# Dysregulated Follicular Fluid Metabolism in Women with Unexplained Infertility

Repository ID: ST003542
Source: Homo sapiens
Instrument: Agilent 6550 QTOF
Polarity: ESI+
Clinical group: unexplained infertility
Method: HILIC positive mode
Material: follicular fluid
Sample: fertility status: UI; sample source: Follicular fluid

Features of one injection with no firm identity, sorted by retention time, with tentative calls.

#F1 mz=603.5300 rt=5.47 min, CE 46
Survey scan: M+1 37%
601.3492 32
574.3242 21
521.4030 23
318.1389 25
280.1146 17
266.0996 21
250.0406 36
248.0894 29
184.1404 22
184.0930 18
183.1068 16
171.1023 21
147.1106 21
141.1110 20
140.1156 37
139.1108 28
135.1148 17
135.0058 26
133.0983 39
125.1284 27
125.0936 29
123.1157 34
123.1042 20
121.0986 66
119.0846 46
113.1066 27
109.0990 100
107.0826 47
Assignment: By mass alone: 139.1108 C9H15O+, 123.1157 C9H15+, 119.0846 C9H11+, 113.1066 C6H13N2+.

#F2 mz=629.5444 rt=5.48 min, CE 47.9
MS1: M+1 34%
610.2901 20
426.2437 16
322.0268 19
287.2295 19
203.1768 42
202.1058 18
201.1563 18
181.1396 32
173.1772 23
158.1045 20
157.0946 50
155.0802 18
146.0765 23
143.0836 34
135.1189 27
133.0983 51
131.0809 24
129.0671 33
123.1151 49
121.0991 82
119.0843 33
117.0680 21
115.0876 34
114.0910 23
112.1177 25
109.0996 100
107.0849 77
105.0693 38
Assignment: By mass alone: 155.0802 C7H11N2O2+, 143.0836 C11H11+, 123.1151 C9H15+, 119.0843 C9H11+, 109.0996 C8H13+, 107.0849 C8H11+, 105.0693 C8H9+.

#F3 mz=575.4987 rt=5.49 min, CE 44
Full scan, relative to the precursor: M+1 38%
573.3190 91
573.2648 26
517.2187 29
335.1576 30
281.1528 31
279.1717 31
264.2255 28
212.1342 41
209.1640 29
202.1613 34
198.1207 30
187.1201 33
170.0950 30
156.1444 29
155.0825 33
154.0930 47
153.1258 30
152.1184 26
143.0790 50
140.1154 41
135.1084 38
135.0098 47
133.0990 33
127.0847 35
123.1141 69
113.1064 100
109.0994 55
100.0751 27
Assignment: By mass alone: 170.0950 C12H12N+, 153.1258 C10H17O+, 113.1064 C6H13N2+, 100.0751 C5H10NO+.

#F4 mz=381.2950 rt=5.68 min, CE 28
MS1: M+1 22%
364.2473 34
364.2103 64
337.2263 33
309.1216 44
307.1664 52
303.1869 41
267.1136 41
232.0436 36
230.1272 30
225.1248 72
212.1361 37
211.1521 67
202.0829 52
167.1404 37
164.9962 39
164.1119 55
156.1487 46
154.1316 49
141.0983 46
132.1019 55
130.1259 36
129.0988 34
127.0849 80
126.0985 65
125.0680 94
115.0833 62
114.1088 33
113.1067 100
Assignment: By mass alone: 127.0849 C6H11N2O+, 113.1067 C6H13N2+.

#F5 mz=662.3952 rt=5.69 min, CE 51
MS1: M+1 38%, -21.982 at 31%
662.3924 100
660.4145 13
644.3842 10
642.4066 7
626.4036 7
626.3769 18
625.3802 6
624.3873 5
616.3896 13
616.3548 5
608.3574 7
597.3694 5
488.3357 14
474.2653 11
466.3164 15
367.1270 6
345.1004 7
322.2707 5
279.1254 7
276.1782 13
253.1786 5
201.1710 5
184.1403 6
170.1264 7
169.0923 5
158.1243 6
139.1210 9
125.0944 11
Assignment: Neutral losses: H2O to 644.3842, CH2O2 to 616.3896.

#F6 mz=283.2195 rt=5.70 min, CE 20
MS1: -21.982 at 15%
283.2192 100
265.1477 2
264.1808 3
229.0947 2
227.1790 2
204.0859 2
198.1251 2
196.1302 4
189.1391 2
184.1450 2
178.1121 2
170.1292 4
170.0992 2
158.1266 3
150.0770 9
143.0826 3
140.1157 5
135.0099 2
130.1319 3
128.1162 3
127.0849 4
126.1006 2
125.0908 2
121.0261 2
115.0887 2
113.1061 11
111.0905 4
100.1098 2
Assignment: By mass alone: 113.1061 C6H13N2+, 111.0905 C6H11N2+.

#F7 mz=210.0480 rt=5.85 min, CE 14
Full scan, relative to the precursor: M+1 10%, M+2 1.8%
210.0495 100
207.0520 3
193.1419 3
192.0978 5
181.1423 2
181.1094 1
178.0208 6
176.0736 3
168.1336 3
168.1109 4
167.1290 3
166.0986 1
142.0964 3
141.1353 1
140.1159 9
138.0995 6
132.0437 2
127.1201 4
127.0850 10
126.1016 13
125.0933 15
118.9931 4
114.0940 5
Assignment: Neutral losses: CH4O to 178.0208.

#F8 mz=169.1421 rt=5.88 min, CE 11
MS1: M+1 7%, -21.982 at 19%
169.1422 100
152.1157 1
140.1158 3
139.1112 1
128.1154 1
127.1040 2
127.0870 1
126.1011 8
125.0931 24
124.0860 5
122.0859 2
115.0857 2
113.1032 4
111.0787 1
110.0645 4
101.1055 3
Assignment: By mass alone: 126.1011 C6H12N3+, 124.0860 C6H10N3+.
